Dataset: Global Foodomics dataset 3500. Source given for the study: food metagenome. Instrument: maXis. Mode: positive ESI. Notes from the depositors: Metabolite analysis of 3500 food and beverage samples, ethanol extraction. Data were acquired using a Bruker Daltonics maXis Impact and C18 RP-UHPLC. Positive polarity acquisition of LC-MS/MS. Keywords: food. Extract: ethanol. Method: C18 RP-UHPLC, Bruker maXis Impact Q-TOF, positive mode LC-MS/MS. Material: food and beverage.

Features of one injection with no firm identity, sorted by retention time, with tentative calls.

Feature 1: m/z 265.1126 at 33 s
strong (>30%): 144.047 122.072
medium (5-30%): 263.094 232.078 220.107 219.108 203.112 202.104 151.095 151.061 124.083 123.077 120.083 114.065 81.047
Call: Fragments with one fitting formula: 122.072 C6H8N3+. No formula scored well. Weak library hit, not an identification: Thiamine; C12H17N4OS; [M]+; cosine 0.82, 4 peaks.

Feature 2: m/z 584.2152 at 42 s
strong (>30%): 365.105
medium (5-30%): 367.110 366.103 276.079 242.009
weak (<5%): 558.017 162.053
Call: Tentative composition C21H39NNaO16+. Another ion of the same compound would help confirm this.

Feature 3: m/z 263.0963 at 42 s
strong (>30%): 263.096 [precursor] 181.055 [C7H9N4S+ (C5H6O lost)] 122.071 [C6H8N3+ (C6H7NOS lost)]
medium (5-30%): 221.086 [C10H13N4S+ (C2H2O lost)] 184.037 164.026 162.973 144.047 123.078 81.046
Call: Ion C12H15N4OS+, likely [M+H]+ of C12H14N4OS; structure open. (p = 0.82).
Chance of each structure: Thiochrome, CC1=C(CCO)SC2=Nc3nc(C)ncc3CN21 as [M+H]+ (0.35) | thiamine(1+) aldehyde, Cc1ncc(C[n+]2csc(CC=O)c2C)c(N)n1 as [M]+ (0.11) | CNc1ncc(CSc2cc(O)ccc2N)cn1 as [M+H]+ (0.04) | none of these (0.50)

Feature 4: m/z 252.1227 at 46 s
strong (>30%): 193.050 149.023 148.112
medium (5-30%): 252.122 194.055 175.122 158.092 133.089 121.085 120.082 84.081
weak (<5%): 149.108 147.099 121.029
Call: Ion formula C13H18NO4+; adduct and structure open.

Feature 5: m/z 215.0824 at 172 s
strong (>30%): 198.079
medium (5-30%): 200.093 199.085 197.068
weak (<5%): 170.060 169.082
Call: Ranked ion formulas (unconfirmed): C12H11N2O2+, score 0.57. The first would be C12H10N2O2 as [M+H]+. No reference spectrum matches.

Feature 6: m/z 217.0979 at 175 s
strong (>30%): 200.094 199.088 [C12H11N2O+ (H2O lost)]
medium (5-30%): 198.080 [C12H10N2O+•] 172.076 [C11H10NO+ (CH3NO lost)] 159.069
weak (<5%): 201.101 173.083 171.064 120.082
Call: Ion C12H13N2O2+, likely [M+H]+ of C12H12N2O2; structure open. (p = 0.88).
Chance of each structure for C12H12N2O2 [M+H]+: 2-[(E)-hydroxyiminomethyl]-5,7-dimethylquinolin-8-ol, Cc1cc(C)c2ccc(C=NO)nc2c1O (0.12) | ON=C1CCc2cc3c(cc21)C(=NO)CC3 (0.05) | 3-hydroxyimino-4-methyl-1,2-dihydrocyclopenta[b]indol-7-ol, Cn1c2c(c3cc(O)ccc31)CCC2=NO (0.03) | none of these (0.80)

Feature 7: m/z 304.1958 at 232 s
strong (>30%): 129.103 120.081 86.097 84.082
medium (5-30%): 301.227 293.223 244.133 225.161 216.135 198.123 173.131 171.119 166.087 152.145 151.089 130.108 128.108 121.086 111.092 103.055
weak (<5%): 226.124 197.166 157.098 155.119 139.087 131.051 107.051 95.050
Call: Fragments with one fitting formula: 128.108 C7H14NO+, 103.055 C8H7+, 86.097 C5H12N+, 84.082 C5H10N+. Commonly read as 86.097 (leucine or isoleucine immonium), 84.082 (lysine or pipecolate immonium), though other structures fit. No formula scored well. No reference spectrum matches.

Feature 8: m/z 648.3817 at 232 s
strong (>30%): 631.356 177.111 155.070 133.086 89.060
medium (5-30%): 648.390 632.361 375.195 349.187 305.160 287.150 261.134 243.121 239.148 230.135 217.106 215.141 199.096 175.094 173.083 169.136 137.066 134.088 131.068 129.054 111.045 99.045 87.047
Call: Ion formula C28H58NO15+; adduct and structure open. A better scan would help confirm this.

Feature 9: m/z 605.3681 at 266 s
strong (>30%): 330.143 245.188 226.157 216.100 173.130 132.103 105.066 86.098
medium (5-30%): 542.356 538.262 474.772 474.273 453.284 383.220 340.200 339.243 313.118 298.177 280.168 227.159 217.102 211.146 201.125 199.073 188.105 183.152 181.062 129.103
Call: Fragments with one fitting formula: 132.103 C6H14NO2+, 129.103 C6H13N2O+, 105.066 C3H9N2O2+, 86.098 C5H12N+. Commonly read as 86.098 (leucine or isoleucine immonium), though other structures fit. No formula scored well. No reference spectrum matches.

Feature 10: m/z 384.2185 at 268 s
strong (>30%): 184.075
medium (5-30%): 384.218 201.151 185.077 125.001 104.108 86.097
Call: Fragments with one fitting formula: 104.108 C5H14NO+, 86.097 C5H12N+. Commonly read as 104.108 (choline), though other structures fit. No formula scored well. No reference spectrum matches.

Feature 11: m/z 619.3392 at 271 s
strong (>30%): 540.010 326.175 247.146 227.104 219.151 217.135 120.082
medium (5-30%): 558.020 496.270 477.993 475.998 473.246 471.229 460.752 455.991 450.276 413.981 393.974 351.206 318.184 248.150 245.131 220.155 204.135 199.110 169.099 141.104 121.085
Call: Fragments with one fitting formula: 141.104 C7H13N2O+, 120.082 C8H10N+. Commonly read as 120.082 (phenylalanine immonium), though other structures fit. No formula scored well. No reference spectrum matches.

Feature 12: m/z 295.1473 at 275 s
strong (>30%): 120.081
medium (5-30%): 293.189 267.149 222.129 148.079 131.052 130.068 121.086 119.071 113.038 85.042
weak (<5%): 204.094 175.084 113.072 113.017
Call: Fragments with one fitting formula: 120.081 C8H10N+. Commonly read as 120.081 (phenylalanine immonium), though other structures fit. Ranked ion formulas (unconfirmed): C15H23N2O2S+, score 0.09. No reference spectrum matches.

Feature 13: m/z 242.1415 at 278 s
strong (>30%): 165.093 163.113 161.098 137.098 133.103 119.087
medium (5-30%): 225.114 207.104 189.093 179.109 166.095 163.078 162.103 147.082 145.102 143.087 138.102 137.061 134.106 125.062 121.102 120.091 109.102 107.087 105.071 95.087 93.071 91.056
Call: Fragments with one fitting formula: 121.102 C9H13+, 119.087 C9H11+, 109.102 C8H13+, 107.087 C8H11+, 93.071 C7H9+, 91.056 C7H7+. No formula scored well. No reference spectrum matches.

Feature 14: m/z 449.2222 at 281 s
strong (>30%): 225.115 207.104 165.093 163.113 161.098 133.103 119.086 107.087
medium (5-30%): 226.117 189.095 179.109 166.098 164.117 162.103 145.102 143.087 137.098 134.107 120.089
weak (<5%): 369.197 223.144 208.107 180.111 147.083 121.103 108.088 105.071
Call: Possibly a dimer of the ion at 225.115. Fragments with one fitting formula: 163.113 C11H15O+, 145.102 C11H13+, 119.086 C9H11+. No formula scored well. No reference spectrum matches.

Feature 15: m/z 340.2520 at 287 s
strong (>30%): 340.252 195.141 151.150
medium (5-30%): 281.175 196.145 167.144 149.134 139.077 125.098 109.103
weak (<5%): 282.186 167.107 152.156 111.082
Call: Fragments with one fitting formula: 151.150 C11H19+, 139.077 C8H11O2+. No formula scored well. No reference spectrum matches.

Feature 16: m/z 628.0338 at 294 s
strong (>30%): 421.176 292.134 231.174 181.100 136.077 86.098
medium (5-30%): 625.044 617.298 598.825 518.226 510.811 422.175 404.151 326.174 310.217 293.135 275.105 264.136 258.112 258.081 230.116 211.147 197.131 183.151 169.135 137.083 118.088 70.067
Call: Fragments with one fitting formula: 169.135 C9H17N2O+, 136.077 C8H10NO+. Commonly read as 136.077 (tyrosine immonium), though other structures fit. No formula scored well. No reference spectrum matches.

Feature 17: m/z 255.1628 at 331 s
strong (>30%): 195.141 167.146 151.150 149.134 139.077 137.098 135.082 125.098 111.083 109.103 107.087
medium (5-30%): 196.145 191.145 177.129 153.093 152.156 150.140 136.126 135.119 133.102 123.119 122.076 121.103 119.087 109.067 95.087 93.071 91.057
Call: Precursor loses C2H4O2 to 195.141. Fragments with one fitting formula: 149.134 C11H17+. No formula scored well. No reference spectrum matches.

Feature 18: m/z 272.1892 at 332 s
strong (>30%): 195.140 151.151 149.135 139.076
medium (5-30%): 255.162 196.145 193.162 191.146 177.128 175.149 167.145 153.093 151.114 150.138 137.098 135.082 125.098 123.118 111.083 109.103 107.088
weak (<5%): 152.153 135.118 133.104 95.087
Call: Fragments with one fitting formula: 123.118 C9H15+. No formula scored well. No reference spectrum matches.

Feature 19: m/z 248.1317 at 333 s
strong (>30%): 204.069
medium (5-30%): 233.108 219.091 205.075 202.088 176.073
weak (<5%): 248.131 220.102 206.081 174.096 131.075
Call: Ranked ion formulas (unconfirmed): C11H22NO3S+, score 0.24. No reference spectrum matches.
